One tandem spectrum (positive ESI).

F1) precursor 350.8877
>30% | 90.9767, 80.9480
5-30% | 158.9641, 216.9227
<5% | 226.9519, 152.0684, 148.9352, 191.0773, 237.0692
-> Reads as inorganic or metal-containing ion. (p = 0.80). tR 12 s.

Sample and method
Source: Mus musculus
MS platform: Q Exactive
Study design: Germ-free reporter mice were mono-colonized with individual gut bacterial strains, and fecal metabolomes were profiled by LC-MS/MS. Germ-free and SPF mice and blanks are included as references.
Treatment: mono-colonized with Streptococcus mitis
Material: feces
Study: Mono-Colonized GF Reporter Mice
